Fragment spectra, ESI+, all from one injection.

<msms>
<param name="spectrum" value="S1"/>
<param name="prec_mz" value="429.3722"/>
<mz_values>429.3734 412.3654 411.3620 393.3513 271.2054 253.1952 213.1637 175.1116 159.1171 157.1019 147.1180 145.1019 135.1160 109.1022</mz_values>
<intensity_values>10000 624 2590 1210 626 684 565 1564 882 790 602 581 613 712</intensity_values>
<label>"C29H49O2+ (precursor)" "" "C29H47O+" "C29H45+" "C19H27O+" "" "C16H21+" "C12H15O+" "C12H15+" "C12H13+" "" "C11H13+" "C10H15+" ""</label>
</msms>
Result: Tentatively CCC(CCC(C)C1CCC2C3C(=O)C=C4CC(O)CCC4(C)C3CCC12C)C(C)C or a related isomer (C29H48O2, [M+H]+). Likely class: Steroids and steroid derivatives. Confidence 0.51. RT 8.6 min.
Possible structures for C29H48O2 [M+H]+ (probability): CCC(CCC(C)C1CCC2C3C(=O)C=C4CC(O)CCC4(C)C3CCC12C)C(C)C 35% | CCC(CCC(C)C1CCC2C3C(C=O)=C4CC(O)CCC4(C)C3CCC12C)C(C)C 7% | Stigmastane-3,6-dione, CCC(CCC(C)C1CCC2C3CC(=O)C4CC(=O)CCC4(C)C3CCC12C)C(C)C 5% | not listed 53%

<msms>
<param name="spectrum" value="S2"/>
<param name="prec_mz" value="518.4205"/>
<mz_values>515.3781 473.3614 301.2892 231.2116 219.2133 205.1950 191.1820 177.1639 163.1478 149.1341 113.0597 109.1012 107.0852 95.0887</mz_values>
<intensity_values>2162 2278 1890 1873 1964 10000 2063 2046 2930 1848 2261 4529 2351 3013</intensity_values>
<label>"" "C30H49O4+" "C22H37+" "C17H27+" "" "C15H25+" "" "C13H21+" "C12H19+" "" "C6H9O2+" "C8H13+" "C8H11+" ""</label>
</msms>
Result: Ion formula probably C32H56NO4+. Confidence 0.83. RT 8.6 min.

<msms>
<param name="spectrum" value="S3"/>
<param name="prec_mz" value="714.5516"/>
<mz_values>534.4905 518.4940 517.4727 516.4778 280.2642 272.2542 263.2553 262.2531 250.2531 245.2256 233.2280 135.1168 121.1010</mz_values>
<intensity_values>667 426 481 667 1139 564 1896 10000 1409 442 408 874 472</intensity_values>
<label>"" "C34H64NO2+" "" "C34H62NO2+" "C18H34NO+" "" "" "C18H32N+" "C17H32N+" "C18H29+" "" "C10H15+" "C9H13+"</label>
</msms>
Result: Tentatively the lipid HexCer 34:2;O3 (C40H75NO9, [M+H]+). Confidence 0.51. RT 8.6 min.

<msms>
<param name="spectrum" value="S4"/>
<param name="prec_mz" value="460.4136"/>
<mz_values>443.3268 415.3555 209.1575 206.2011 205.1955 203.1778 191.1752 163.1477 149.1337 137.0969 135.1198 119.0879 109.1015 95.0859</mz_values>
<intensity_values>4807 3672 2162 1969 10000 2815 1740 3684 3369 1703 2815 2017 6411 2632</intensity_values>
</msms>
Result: The ion is C30H54NO2+. RT 8.6 min.

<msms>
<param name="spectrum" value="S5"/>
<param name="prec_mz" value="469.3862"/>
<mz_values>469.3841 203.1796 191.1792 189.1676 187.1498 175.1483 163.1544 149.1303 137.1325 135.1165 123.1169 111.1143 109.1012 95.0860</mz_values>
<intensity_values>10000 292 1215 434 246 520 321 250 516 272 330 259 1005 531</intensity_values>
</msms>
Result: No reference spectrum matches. No formula scored well. Small ions: 163.1544 C6H19N4O+, 137.1325 C10H17+, 135.1165 C10H15+, 123.1169 C9H15+, 109.1012 C8H13+, 95.0860 C7H11+. RT 8.6 min.

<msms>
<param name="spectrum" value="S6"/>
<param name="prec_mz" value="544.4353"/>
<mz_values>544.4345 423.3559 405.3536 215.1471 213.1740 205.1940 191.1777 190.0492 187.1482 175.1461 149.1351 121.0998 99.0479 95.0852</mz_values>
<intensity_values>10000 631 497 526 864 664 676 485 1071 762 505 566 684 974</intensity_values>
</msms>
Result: Ion formula probably C34H58NO4+. RT 8.7 min.

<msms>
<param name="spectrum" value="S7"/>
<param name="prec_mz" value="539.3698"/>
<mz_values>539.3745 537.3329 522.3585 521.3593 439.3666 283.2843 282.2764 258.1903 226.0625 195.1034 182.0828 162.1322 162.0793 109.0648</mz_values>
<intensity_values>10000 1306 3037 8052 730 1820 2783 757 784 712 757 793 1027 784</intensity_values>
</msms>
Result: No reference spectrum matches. No formula scored well. Precursor loses H2O to 521.3593. Small ions: 109.0648 C7H9O+. RT 8.7 min.

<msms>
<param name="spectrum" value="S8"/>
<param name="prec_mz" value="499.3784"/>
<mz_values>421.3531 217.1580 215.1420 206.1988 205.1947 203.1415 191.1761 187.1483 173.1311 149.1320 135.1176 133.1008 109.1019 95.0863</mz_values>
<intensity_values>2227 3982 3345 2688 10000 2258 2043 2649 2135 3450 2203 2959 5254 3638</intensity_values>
<label>"" "C15H21O+" "C15H19O+" "" "C15H25+" "" "" "C14H19+" "" "C11H17+" "C10H15+" "C10H13+" "C8H13+" "C7H11+"</label>
</msms>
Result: The ion is C32H51O4+. This scan alone may not settle the call. Confidence 0.96. RT 8.7 min.

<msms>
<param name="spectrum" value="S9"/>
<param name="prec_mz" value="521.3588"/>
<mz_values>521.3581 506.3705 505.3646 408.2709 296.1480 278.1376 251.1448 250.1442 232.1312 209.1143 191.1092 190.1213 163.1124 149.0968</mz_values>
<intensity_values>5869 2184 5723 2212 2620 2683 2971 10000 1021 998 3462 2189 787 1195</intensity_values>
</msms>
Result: The ion is C32H50NaO4+. This scan alone may not settle the call. Much of the strong signal is not assigned to this ion. RT 8.7 min.

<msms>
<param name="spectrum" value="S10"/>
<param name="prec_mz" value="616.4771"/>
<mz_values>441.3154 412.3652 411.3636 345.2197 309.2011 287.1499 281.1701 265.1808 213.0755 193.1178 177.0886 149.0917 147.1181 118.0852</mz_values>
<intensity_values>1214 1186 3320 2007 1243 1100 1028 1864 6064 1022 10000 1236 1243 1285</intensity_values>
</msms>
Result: Reads as siloxane background ion. This scan alone may not settle the call. Confidence 0.93. RT 8.7 min.

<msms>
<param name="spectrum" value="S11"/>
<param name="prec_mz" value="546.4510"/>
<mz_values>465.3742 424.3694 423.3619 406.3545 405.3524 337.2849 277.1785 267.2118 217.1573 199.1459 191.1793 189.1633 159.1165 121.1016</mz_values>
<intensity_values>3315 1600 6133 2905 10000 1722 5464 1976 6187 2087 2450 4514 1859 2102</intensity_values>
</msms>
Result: Ion C34H60NO4+, likely [M+NH4]+ of C34H56O4; structure open. RT 8.7 min.

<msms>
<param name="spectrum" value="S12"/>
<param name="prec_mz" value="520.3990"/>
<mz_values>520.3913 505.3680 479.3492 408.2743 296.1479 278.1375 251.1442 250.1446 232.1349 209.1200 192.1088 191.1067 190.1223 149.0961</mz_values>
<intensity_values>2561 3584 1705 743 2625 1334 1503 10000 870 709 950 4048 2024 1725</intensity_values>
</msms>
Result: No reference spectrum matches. No formula scored well. Small ions: 149.0961 C10H13O+. RT 8.7 min.

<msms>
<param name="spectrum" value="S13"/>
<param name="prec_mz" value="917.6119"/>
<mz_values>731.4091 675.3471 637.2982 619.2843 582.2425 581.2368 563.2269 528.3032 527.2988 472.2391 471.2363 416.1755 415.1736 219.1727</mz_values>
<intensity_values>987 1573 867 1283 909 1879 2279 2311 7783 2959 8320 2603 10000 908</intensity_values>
<label>"" "" "C36H45O10+" "" "" "C32H37O10+" "C32H35O9+" "" "C31H43O7+" "" "C27H35O7+" "" "C23H27O7+" ""</label>
</msms>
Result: Tentatively CC(C)(C)c1cc(CCC(=O)OCC(CO)(COC(=O)CCc2cc(C(C)(C)C)c(O)c(C(C)(C)C)c2)COC(=O)CCc2cc(C(C)(C)C)c(O)c(C(C)(C)C)c2)cc(C(C)(C)C)c1O (C56H84O10, [M+H]+). This scan alone may not settle the call. Confidence 0.68. RT 8.7 min.
Possible structures for C56H84O10 [M+H]+ (probability): CC(C)(C)c1cc(CCC(=O)OCC(CO)(COC(=O)CCc2cc(C(C)(C)C)c(O)c(C(C)(C)C)c2)COC(=O)CCc2cc(C(C)(C)C)c(O)c(C(C)(C)C)c2)cc(C(C)(C)C)c1O 68% | not listed 32%

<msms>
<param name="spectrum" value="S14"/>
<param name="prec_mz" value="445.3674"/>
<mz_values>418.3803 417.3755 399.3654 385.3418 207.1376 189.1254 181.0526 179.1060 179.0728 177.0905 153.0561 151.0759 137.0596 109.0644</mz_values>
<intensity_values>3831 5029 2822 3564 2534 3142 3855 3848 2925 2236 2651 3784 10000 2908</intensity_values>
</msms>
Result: Ion formula probably C29H49O3+. RT 8.8 min.

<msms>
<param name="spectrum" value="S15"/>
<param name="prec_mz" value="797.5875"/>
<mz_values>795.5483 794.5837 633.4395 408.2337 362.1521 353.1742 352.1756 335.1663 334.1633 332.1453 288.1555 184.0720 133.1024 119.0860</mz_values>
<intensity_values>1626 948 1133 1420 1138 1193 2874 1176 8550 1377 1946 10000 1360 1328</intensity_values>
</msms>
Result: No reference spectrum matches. No formula scored well. Small ions: 119.0860 C9H11+. RT 8.8 min.

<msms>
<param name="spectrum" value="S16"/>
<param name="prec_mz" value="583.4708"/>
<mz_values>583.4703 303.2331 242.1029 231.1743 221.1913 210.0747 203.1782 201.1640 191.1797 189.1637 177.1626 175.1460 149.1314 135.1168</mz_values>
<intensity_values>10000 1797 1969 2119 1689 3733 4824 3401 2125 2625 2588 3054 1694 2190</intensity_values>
<label>"C38H63O4+ (precursor)" "C20H31O2+" "" "C16H23O+" "" "" "C15H23+" "C15H21+" "C14H23+" "C14H21+" "" "" "C11H17+" "C10H15+"</label>
</msms>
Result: Ion formula probably C38H63O4+. Confidence 0.79. RT 8.8 min.

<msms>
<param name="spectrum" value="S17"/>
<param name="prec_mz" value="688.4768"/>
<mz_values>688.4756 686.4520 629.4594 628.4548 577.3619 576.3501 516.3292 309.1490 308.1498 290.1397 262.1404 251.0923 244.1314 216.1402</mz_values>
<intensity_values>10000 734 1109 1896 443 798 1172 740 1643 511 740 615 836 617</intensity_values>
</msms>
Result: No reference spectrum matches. No formula scored well. Precursor loses C2H4O2 to 628.4548. RT 8.8 min.

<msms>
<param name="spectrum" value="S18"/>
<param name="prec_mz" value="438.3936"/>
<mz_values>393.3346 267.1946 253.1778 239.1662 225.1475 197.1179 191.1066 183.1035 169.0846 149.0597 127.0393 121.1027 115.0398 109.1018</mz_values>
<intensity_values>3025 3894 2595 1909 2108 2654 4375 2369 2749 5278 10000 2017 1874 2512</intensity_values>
<label>"C25H45O3+" "C16H27O3+" "" "" "C13H21O3+" "C11H17O3+" "C12H15O2+" "" "" "C9H9O2+" "C6H7O3+" "" "C5H7O3+" "C8H13+"</label>
</msms>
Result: Ion formula probably C27H52NO3+. This scan alone may not settle the call. Confidence 0.81. RT 8.8 min.

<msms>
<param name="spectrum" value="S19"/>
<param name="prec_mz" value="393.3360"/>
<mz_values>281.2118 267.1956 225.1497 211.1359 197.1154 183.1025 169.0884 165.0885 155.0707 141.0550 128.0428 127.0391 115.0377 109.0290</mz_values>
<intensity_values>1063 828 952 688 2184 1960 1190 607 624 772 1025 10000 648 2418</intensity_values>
<label>"C17H29O3+" "C16H27O3+" "" "" "" "" "" "" "C8H11O3+" "C7H9O3+" "" "C6H7O3+" "" "C6H5O2+"</label>
</msms>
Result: Ion formula probably C25H45O3+. This scan alone may not settle the call. Confidence 0.82. RT 8.8 min.

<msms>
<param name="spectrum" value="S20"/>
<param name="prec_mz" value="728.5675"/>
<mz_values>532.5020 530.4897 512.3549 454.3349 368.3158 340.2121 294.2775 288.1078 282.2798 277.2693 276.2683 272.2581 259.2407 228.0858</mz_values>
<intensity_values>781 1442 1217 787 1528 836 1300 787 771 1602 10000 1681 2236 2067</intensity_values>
<label>"" "" "" "C22H48NO8+" "C22H42NO3+" "C18H30NO5+" "C19H36NO+" "C12H18NO7+" "C18H36NO+" "" "C19H34N+" "C16H34NO2+" "C19H31+" "C10H14NO5+"</label>
</msms>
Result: Likely the lipid HexCer 35:2;O3 (C41H77NO9, [M+H]+). Confidence 0.88. RT 8.8 min.

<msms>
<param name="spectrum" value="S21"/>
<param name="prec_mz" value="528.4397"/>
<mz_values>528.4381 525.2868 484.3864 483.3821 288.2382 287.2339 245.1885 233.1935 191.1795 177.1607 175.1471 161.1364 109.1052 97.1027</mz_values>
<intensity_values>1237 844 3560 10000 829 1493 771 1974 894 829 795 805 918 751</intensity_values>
<label>"C34H58NO3+ (precursor)" "" "" "C32H51O3+" "" "" "C17H25O+" "" "C14H23+" "" "C13H19+" "" "" ""</label>
</msms>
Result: Ion formula probably C34H58NO3+. Confidence 0.58. RT 8.8 min.

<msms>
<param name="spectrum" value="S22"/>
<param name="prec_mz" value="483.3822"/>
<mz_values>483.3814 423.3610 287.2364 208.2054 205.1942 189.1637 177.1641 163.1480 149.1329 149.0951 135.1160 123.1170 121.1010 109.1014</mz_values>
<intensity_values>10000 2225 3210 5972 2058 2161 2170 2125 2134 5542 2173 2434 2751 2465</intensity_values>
<label>"C32H51O3+ (precursor)" "C30H47O+" "C20H31O+" "" "C15H25+" "C14H21+" "C13H21+" "C12H19+" "C11H17+" "C10H13O+" "C10H15+" "C9H15+" "C9H13+" "C8H13+"</label>
</msms>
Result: Ion C32H51O3+, likely [M+H]+ of C32H50O3; structure open. Confidence 0.96. RT 8.8 min.
Possible structures for C32H50O3 [M+H]+ (probability): CC(=O)OC1CCC2(C)C(CCC3(C)C2C(=O)C=C2C4C(C)C(C)CCC4(C)CCC23C)C1(C)C 16% | CC(=O)OC1CCC2(C)C(CCC3(C)C2C(=O)C=C2C4CC(C)(C)CCC4(C)CCC23C)C1(C)C 9% | CC(=O)OC1CCC2(C)C3=CC(=O)C4C5CC(C)(C)CCC5(C)CCC4(C)C3(C)CCC2C1(C)C 4% | CC(=O)OC1CCC2(C)C(CCC3(C)C2C(=O)C=C2C4C(C(C)C)CCC4(C)CCC23C)C1(C)C 4% | not listed 67%

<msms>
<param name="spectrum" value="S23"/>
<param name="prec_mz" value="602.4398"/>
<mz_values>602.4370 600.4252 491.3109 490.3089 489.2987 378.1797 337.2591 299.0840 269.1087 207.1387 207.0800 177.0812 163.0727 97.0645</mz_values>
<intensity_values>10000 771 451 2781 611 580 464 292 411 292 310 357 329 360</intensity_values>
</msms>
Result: Ion formula probably C34H61NNaO6+. This scan alone may not settle the call. RT 8.9 min.

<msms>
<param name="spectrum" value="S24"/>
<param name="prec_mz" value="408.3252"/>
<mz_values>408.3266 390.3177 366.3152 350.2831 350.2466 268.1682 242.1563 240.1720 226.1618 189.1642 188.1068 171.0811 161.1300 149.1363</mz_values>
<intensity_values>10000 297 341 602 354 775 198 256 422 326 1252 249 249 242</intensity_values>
<label>"C28H42NO+ (precursor)" "" "C26H40N+" "C25H36N+" "C24H32NO+" "C18H22NO+" "" "" "" "C14H21+" "C12H14NO+" "C12H11O+" "" ""</label>
</msms>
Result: Ion formula probably C28H42NO+. Confidence 0.60. RT 8.9 min.
Possible structures for C28H41NO [M+H]+ (probability): Cc1cccc(C)c1NC(=O)C1(C)CCCC2(C)C3=C(CCC12)CC(C(C)C)CC3 4% | CC(C)=CCCC1(C)C(O)CCC2(C)C1CCC2(C)CCc1c[nH]c2ccccc12 3% | CC1CCC2(C)C(CCC3(C)C(C)C(O)CCC32)C1(C)Cc1c[nH]c2ccccc12 3% | not listed 90%

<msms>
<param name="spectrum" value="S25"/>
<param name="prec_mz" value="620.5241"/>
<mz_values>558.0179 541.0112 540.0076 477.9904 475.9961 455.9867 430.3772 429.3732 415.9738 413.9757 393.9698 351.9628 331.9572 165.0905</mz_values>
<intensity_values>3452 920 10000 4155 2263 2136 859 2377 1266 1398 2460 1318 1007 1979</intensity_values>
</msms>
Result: Ion formula probably C38H70NO5+. Much of the strong signal is not assigned to this ion. RT 8.9 min.

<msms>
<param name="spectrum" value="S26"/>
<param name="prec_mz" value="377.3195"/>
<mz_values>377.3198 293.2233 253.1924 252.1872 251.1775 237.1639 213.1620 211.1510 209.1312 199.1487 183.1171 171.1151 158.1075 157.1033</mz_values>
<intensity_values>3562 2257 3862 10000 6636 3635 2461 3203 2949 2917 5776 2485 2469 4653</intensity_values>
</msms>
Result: Ion formula probably C28H41+. This scan alone may not settle the call. RT 8.9 min.

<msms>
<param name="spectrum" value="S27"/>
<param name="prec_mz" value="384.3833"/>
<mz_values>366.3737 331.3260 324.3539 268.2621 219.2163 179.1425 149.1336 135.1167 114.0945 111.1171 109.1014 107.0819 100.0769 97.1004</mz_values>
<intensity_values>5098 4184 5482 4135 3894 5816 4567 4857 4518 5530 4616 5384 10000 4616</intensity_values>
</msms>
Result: The ion is C24H50NO2+. RT 9.0 min.

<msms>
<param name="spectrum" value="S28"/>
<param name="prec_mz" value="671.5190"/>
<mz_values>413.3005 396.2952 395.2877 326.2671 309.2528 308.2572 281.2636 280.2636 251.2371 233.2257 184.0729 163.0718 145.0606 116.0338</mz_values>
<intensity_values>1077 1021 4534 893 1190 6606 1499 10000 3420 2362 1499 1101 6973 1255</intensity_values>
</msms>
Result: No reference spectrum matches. Formula candidates: C37H71N2O8+ (score 0.16, explains 89%). Small ions: 145.0606 C5H9N2O3+, 116.0338 C4H6NO3+. RT 9.0 min.

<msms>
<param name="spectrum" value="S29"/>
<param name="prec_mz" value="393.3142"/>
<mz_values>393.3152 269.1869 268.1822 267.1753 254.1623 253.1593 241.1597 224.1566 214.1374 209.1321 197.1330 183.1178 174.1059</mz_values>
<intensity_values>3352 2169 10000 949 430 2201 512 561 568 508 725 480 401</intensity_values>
<label>"C28H41O+ (precursor)" "" "C19H24O+•" "C19H23O+" "" "C18H21O+" "C17H21O+" "" "" "C16H17+" "C15H17+" "" ""</label>
</msms>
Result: Ion formula probably C28H41O+. This scan alone may not settle the call. Confidence 0.83. RT 9.0 min.
Possible structures for C28H40O [M+H]+ (probability): Ergosta-4,6,8(14),22-tetraen-3-one, CC(C)C(C)C=CC(C)C1CCC2=C3C=CC4=CC(=O)CCC4(C)C3CCC21C 34% | C=C1C(=CC=C2CCCC3(C)C2CCC3C(C)C=CC=CC=O)CC(C)CC1C 5% | not listed 61%

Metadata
Sample origin: Atta texana
Mass spectrometer: maXis
Study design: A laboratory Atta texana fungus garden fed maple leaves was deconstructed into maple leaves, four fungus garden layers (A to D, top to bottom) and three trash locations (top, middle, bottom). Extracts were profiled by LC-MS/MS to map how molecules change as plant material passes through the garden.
Run details: method: C18 reversed phase LC, maXis Q-TOF, ESI positive; setting: trash location TT; extract: dichloromethane-methanol (2:1); material: ant trash material
Title: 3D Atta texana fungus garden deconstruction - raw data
Keywords: Atta texana, Fungus-growing Atta texana
